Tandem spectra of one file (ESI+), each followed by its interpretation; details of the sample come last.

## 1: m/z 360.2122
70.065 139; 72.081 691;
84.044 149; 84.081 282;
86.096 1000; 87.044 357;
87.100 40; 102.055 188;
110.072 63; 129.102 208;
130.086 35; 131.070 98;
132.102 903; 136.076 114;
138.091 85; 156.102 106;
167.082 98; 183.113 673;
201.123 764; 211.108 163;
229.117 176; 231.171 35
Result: Tentatively Glu-Val-Leu, CC(C)CC(NC(=O)C(NC(=O)C(N)CCC(=O)O)C(C)C)C(=O)O or a related isomer (C16H29N3O6, [M+H]+). RT 122 s.
Assigned peaks: 70.065 = C4H8N+ | 72.081 = C4H10N+ | 84.044 = C4H6NO+ | 84.081 = C5H10N+ | 86.096 = C5H12N+ | 87.044 = C4H7O2+ | 102.055 = C4H8NO2+ | 110.072 = C5H8N3+ | 129.102 = C6H13N2O+ | 131.070 = C6H11O3+ | 132.102 = C6H14NO2+ | 136.076 = C8H10NO+ | 138.091 = C8H12NO+ | 156.102 = C8H14NO2+ | 167.082 = C8H11N2O2+ | 183.113 = C9H15N2O2+ | 201.123 = C9H17N2O3+ | 211.108 = C10H15N2O3+
Structure candidates for C16H29N3O6 [M+H]+, most likely first: Glu-Val-Leu, CC(C)CC(NC(=O)C(NC(=O)C(N)CCC(=O)O)C(C)C)C(=O)O: 36% | Glu-Val-Ile, CCC(C)C(NC(=O)C(NC(=O)C(N)CCC(=O)O)C(C)C)C(=O)O: 5% | other: 59%

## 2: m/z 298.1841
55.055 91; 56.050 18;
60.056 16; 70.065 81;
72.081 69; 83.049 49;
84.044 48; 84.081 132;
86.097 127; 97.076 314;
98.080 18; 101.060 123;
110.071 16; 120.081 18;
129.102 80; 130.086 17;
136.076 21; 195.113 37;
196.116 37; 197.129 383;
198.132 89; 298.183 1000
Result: By mass alone: 129.102 C6H13N2O+, 101.060 C5H9O2+, 97.076 C5H9N2+, 86.097 C5H12N+, 84.081 C5H10N+, 84.044 C4H6NO+, 83.049 C5H7O+, 72.081 C4H10N+, 70.065 C4H8N+, 55.055 C4H7+. Possible markers: 86.097 (leucine or isoleucine immonium), 84.081 (lysine or pipecolate immonium), 70.065 (proline immonium). RT 122 s.

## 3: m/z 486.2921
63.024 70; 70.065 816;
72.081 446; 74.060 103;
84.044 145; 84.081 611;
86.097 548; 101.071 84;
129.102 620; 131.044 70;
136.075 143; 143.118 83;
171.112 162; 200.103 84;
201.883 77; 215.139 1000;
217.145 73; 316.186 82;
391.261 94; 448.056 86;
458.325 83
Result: Likely formula C22H39N5O7 ([M+H]+, ion C22H40N5O7+). RT 125 s.
Assigned peaks: 63.024 = C5H3+ | 70.065 = C4H8N+ | 72.081 = C4H10N+ | 74.060 = C3H8NO+ | 84.044 = C4H6NO+ | 84.081 = C5H10N+ | 86.097 = C5H12N+ | 101.071 = C4H9N2O+ | 129.102 = C6H13N2O+ | 136.075 = C8H10NO+ | 143.118 = C7H15N2O+ | 171.112 = C8H15N2O2+ | 200.103 = C8H14N3O3+ | 215.139 = C10H19N2O3+ | 316.186 = C14H26N3O5+

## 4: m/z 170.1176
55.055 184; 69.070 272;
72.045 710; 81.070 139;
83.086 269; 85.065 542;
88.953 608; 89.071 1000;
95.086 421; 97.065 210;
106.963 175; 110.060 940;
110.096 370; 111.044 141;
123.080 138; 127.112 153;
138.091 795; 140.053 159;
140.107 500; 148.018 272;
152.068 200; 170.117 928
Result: Ion formula probably C9H16NO2+. RT 126 s.
Assigned peaks: 55.055 = C4H7+ | 69.070 = C5H9+ | 72.045 = C3H6NO+ (loss of C6H10O) | 81.070 = C6H9+ (loss of C3H7NO2) | 83.086 = C6H11+ (loss of C3H5NO2) | 85.065 = C5H9O+ (loss of C4H7NO) | 95.086 = C7H11+ (loss of C2H5NO2) | 97.065 = C6H9O+ (loss of C3H7NO) | 110.060 = C6H8NO+ (loss of C3H8O) | 110.096 = C7H12N+ (loss of C2H4O2) | 111.044 = C6H7O2+ (loss of C3H9N) | 123.080 = C8H11O+ (loss of CH5NO) | 127.112 = C8H15O+ (loss of HNCO) | 138.091 = C8H12NO+ (loss of CH4O) | 140.107 = C8H14NO+ (loss of CH2O) | 170.117 = C9H16NO2+ (precursor)

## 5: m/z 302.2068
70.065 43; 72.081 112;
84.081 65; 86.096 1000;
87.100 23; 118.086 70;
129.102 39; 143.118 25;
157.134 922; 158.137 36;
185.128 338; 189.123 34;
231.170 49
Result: Tentatively Ala-Ile-Val, CCC(C)C(NC(=O)C(C)N)C(=O)NC(C(=O)O)C(C)C or a related isomer (C14H27N3O4, [M+H]+). RT 127 s.
Assigned peaks: 70.065 = C4H8N+ | 72.081 = C4H10N+ | 84.081 = C5H10N+ | 86.096 = C5H12N+ | 118.086 = C5H12NO2+ | 157.134 = C8H17N2O+ | 185.128 = C9H17N2O2+ | 231.170 = C11H23N2O3+ (loss of C3H5NO)
Structure candidates for C14H27N3O4 [M+H]+, most likely first: Ala-Ile-Val, CCC(C)C(NC(=O)C(C)N)C(=O)NC(C(=O)O)C(C)C: 58% | Ala-Leu-Val, CC(C)CC(NC(=O)C(C)N)C(=O)NC(C(=O)O)C(C)C: 6% | other: 36%

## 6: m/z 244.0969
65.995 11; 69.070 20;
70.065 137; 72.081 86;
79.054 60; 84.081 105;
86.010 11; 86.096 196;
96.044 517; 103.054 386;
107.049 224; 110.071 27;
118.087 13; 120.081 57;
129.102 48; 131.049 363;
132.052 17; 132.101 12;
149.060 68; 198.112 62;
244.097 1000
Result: Ion formula probably C14H14NO3+. RT 128 s.
Assigned peaks: 70.065 = C4H8N+ | 79.054 = C6H7+ | 96.044 = C5H6NO+ | 103.054 = C8H7+ | 107.049 = C7H7O+ | 120.081 = C8H10N+ | 131.049 = C9H7O+ | 149.060 = C9H9O2+ (loss of C5H5NO) | 244.097 = C14H14NO3+ (precursor)
Structure candidates for C14H14NO3 [M]+, most likely first: 2-(3-hydroxypyridin-1-ium-1-yl)-3-phenylpropanoate, O=C(O)C(Cc1ccccc1)[n+]1cccc(O)c1: 30% | other: 70%

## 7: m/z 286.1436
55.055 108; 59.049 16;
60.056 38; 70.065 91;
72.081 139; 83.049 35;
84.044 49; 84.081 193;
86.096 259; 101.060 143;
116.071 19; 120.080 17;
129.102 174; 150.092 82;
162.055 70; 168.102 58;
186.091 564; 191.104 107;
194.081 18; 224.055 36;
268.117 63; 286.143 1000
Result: Ion formula probably C17H20NO3+. RT 130 s.
Assigned peaks: 55.055 = C4H7+ | 70.065 = C4H8N+ | 72.081 = C4H10N+ | 83.049 = C5H7O+ | 84.044 = C4H6NO+ | 84.081 = C5H10N+ | 86.096 = C5H12N+ | 101.060 = C5H9O2+ | 150.092 = C9H12NO+ | 162.055 = C9H8NO2+ | 168.102 = C9H14NO2+ | 186.091 = C12H12NO+ | 286.143 = C17H20NO3+ (precursor)

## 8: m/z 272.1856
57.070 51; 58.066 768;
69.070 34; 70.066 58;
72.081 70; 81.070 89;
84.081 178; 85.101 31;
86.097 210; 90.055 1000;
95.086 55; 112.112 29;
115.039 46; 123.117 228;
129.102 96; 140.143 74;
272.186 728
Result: Likely formula C14H25NO4 ([M+H]+, ion C14H26NO4+). RT 131 s.
Assigned peaks: 57.070 = C4H9+ | 58.066 = C3H8N+ | 70.066 = C4H8N+ | 72.081 = C4H10N+ | 81.070 = C6H9+ | 84.081 = C5H10N+ | 86.097 = C5H12N+ | 90.055 = C3H8NO2+ | 95.086 = C7H11+ | 115.039 = C5H7O3+ | 123.117 = C9H15+ | 140.143 = C9H18N+ | 272.186 = C14H26NO4+ (precursor)
Structure candidates for C14H25NO4 [M+H]+, most likely first: CC1(C)CC(OC(=O)CCCC(=O)O)CC(C)(C)N1: 28% | COC(=O)CCC(=O)OC1CC(C)(C)NC(C)(C)C1: 18% | CC(CC(=O)OC1CC(C)(C)NC(C)(C)C1)C(=O)O: 4% | other: 50%

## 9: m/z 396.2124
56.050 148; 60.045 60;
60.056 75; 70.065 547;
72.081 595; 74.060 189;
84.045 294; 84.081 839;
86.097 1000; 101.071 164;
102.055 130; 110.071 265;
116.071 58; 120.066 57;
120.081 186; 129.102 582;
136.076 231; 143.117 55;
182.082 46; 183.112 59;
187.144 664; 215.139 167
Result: Likely formula C19H29N3O6 ([M+H]+, ion C19H30N3O6+). RT 133 s.
Assigned peaks: 56.050 = C3H6N+ | 60.045 = C2H6NO+ | 70.065 = C4H8N+ | 72.081 = C4H10N+ | 74.060 = C3H8NO+ | 84.045 = C4H6NO+ | 84.081 = C5H10N+ | 86.097 = C5H12N+ | 101.071 = C4H9N2O+ | 102.055 = C4H8NO2+ | 110.071 = C5H8N3+ | 116.071 = C5H10NO2+ | 120.066 = C4H10NO3+ | 120.081 = C8H10N+ | 129.102 = C6H13N2O+ | 136.076 = C8H10NO+ | 143.117 = C7H15N2O+ | 182.082 = C9H12NO3+ | 183.112 = C9H15N2O2+ | 187.144 = C9H19N2O2+ | 215.139 = C10H19N2O3+
Structure candidates for C19H29N3O6 [M+H]+, most likely first: Leu-Thr-Tyr, CC(C)CC(N)C(=O)NC(C(=O)NC(Cc1ccc(O)cc1)C(=O)O)C(C)O: 8% | Thr-Leu-Tyr, CC(C)CC(NC(=O)C(N)C(C)O)C(=O)NC(Cc1ccc(O)cc1)C(=O)O: 3% | other: 89%

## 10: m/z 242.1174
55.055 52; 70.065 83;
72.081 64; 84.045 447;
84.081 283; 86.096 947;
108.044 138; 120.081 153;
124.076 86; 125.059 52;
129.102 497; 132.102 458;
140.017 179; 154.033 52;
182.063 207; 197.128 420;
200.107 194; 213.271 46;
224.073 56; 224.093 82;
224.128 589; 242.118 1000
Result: Precursor loses C2H2O to 200.107. By mass alone: 132.102 C6H14NO2+, 124.076 C7H10NO+, 120.081 C8H10N+, 86.096 C5H12N+, 84.081 C5H10N+, 84.045 C4H6NO+, 72.081 C4H10N+, 70.065 C4H8N+, 55.055 C4H7+. Possible markers: 120.081 (phenylalanine immonium), 86.096 (leucine or isoleucine immonium), 84.081 (lysine or pipecolate immonium). RT 134 s.

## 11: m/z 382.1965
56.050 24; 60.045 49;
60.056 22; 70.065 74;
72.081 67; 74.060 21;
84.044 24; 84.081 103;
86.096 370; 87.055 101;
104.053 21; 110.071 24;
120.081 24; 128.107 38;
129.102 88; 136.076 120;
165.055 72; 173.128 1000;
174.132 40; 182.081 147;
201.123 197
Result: Likely formula C18H27N3O6 ([M+H]+, ion C18H28N3O6+). Likely class: Polypeptides. RT 134 s.
Assigned peaks: 60.045 = C2H6NO+ | 70.065 = C4H8N+ | 72.081 = C4H10N+ | 84.081 = C5H10N+ | 86.096 = C5H12N+ | 87.055 = C3H7N2O+ | 129.102 = C6H13N2O+ | 136.076 = C8H10NO+ | 165.055 = C9H9O3+ | 173.128 = C8H17N2O2+ | 182.081 = C9H12NO3+ | 201.123 = C9H17N2O3+
Structure candidates for C18H27N3O6 [M+H]+, most likely first: Ser-Leu-Tyr, CC(C)CC(NC(=O)C(N)CO)C(=O)NC(Cc1ccc(O)cc1)C(=O)O: 30% | Ser-Ile-Tyr, CCC(C)C(NC(=O)C(N)CO)C(=O)NC(Cc1ccc(O)cc1)C(=O)O: 12% | other: 58%

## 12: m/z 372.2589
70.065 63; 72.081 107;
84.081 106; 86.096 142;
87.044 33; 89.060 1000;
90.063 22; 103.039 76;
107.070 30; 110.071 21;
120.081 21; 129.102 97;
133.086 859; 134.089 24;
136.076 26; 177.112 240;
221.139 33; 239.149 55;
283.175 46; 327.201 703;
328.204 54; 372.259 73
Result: Likely formula C16H34O8 ([M+NH4]+, ion C16H38NO8+). RT 135 s.
Assigned peaks: 89.060 = C4H9O2+ | 103.039 = C4H7O3+ | 133.086 = C6H13O3+ | 177.112 = C8H17O4+ | 239.149 = C10H23O6+ | 283.175 = C12H27O7+ (loss of C4H11NO) | 327.201 = C14H31O8+ (loss of C2H7N) | 372.259 = C16H38NO8+ (precursor)
Structure candidates for C16H34O8 [M+NH4]+, most likely first: CCOCCOCCOCCOCCOCCOCCOCCO: 30% | CCC(O)COCCOCCOCCOCCOCCOCCO: 5% | other: 65%

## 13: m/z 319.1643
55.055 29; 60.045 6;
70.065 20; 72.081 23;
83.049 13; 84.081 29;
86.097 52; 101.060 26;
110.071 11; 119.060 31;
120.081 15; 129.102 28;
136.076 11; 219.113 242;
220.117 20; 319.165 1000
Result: Ion formula probably C17H23N2O4+. RT 135 s.
Assigned peaks: 55.055 = C4H7+ | 70.065 = C4H8N+ | 72.081 = C4H10N+ | 83.049 = C5H7O+ | 84.081 = C5H10N+ | 86.097 = C5H12N+ | 101.060 = C5H9O2+ | 119.060 = C7H7N2+ | 120.081 = C8H10N+ | 129.102 = C6H13N2O+ | 136.076 = C8H10NO+ | 219.113 = C12H15N2O2+ | 319.165 = C17H23N2O4+ (precursor)
Structure candidates for C17H23N2O4 [M]+, most likely first: O=C(O)CCCCn1c[n+](CCCCC(=O)O)c2ccccc21 (in silico): 15% | other: 85%

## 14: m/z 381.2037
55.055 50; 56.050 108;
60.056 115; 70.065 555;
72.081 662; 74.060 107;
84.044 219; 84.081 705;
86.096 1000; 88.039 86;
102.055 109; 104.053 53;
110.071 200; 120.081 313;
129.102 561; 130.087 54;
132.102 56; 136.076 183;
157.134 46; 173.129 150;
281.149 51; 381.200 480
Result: By mass alone: 173.129 C8H17N2O2+, 136.076 C8H10NO+, 132.102 C6H14NO2+, 130.087 C6H12NO2+, 120.081 C8H10N+, 110.071 C5H8N3+, 102.055 C4H8NO2+, 88.039 C3H6NO2+, 86.096 C5H12N+, 84.081 C5H10N+, 84.044 C4H6NO+, 74.060 C3H8NO+, 72.081 C4H10N+, 70.065 C4H8N+, 56.050 C3H6N+. Possible markers: 136.076 (tyrosine immonium), 120.081 (phenylalanine immonium), 110.071 (histidine immonium). RT 136 s.

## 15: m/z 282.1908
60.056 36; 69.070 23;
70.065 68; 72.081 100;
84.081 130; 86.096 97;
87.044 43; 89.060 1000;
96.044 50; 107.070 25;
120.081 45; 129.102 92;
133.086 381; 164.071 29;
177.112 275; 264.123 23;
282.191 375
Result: [M+NH4]+ of C12H24O6, probably 18-Crown-6, C1COCCOCCOCCOCCOCCO1. Likely class: Organooxygen compounds. RT 137 s.
Assigned peaks: 87.044 = C4H7O2+ | 89.060 = C4H9O2+ | 133.086 = C6H13O3+ | 177.112 = C8H17O4+ | 282.191 = C12H28NO6+ (precursor)
Structure candidates for C12H24O6 [M+NH4]+, most likely first: 18-Crown-6, C1COCCOCCOCCOCCOCCO1: 77% | other: 23%

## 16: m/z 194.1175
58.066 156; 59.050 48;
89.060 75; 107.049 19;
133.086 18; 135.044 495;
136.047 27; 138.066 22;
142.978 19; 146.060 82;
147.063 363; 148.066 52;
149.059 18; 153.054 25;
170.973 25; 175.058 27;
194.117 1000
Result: Likely formula C11H15NO2 ([M+H]+, ion C11H16NO2+). RT 137 s.
Assigned peaks: 58.066 = C3H8N+ | 59.050 = C3H7O+ | 135.044 = C8H7O2+ (loss of C3H9N) | 146.060 = C9H8NO+ (loss of C2H8O) | 194.117 = C11H16NO2+ (precursor)

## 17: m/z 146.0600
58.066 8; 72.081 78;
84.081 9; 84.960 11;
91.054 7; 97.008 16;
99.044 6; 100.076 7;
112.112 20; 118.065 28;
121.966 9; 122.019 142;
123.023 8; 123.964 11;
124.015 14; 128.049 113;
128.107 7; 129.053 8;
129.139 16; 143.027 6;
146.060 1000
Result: Composition C9H8NO+; not identified further. RT 138 s.

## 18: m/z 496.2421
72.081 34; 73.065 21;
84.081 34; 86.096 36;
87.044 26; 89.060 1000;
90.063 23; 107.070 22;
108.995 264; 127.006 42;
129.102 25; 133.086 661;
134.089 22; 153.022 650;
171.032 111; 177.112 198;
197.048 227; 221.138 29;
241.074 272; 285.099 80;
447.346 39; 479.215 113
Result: Tentatively Di-dihydrocaffeoyl spermidine, O=C(CCc1ccc(O)c(O)c1)NCCCCNCCCNC(=O)CCc1ccc(O)c(O)c1 or a related isomer (C25H35N3O6, [M+Na]+). Another ion of the same compound would help confirm this. RT 139 s.
Assigned peaks: 197.048 = C12H7NO2+• | 479.215 = C25H32N2NaO6+ (loss of NH3)

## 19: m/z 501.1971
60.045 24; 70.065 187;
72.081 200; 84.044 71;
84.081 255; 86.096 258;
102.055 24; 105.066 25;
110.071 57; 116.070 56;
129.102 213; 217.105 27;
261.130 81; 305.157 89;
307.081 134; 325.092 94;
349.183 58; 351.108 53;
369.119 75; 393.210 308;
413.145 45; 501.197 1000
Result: By mass alone: 116.070 C5H10NO2+, 110.071 C5H8N3+, 105.066 C3H9N2O2+, 102.055 C4H8NO2+, 86.096 C5H12N+, 84.081 C5H10N+, 84.044 C4H6NO+, 72.081 C4H10N+, 70.065 C4H8N+, 60.045 C2H6NO+. Possible markers: 110.071 (histidine immonium), 86.096 (leucine or isoleucine immonium), 84.081 (lysine or pipecolate immonium). RT 139 s.

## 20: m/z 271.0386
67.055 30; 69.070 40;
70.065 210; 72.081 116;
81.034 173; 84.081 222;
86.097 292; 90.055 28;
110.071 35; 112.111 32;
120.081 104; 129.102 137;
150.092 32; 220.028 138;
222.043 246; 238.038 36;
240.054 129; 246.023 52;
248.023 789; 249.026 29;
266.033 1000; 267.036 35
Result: Reads as metal adduct ion. RT 141 s.

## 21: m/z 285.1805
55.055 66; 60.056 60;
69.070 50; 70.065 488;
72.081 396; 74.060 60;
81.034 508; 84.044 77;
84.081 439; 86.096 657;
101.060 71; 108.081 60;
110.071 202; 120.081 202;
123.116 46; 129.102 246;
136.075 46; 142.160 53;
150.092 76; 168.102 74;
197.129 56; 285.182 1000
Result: Ion formula probably C14H25N2O4+. RT 141 s.
Assigned peaks: 55.055 = C4H7+ | 69.070 = C5H9+ | 70.065 = C4H8N+ | 72.081 = C4H10N+ | 74.060 = C3H8NO+ | 81.034 = C5H5O+ | 84.044 = C4H6NO+ | 84.081 = C5H10N+ | 86.096 = C5H12N+ | 101.060 = C5H9O2+ | 108.081 = C7H10N+ | 120.081 = C8H10N+ | 123.116 = C9H15+ | 129.102 = C6H13N2O+ | 136.075 = C8H10NO+ | 142.160 = C9H20N+ | 150.092 = C9H12NO+ | 168.102 = C9H14NO2+ | 197.129 = C10H17N2O2+ (loss of C4H8O2) | 285.182 = C14H25N2O4+ (precursor)

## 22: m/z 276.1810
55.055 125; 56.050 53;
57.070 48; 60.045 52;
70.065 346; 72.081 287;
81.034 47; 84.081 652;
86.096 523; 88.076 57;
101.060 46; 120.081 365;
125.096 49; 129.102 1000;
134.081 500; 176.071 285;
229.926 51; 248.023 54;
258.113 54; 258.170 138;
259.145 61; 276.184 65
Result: Likely formula C13H25NO5 ([M+H]+, ion C13H26NO5+). This scan alone may not settle the call. RT 141 s.
Assigned peaks: 55.055 = C4H7+ | 56.050 = C3H6N+ | 57.070 = C4H9+ | 60.045 = C2H6NO+ | 70.065 = C4H8N+ | 72.081 = C4H10N+ | 81.034 = C5H5O+ | 84.081 = C5H10N+ | 86.096 = C5H12N+ | 88.076 = C4H10NO+ | 101.060 = C5H9O2+ | 120.081 = C8H10N+ | 125.096 = C8H13O+ | 134.081 = C5H12NO3+ | 258.170 = C13H24NO4+ (loss of H2O)

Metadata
Source: Homo sapiens
Instrument: Q Exactive
Treatment: stored in buffer
Method: C18 RP UHPLC positive, Q Exactive
Material: stool
Study: Neurogerm Core buffer-stored samples.
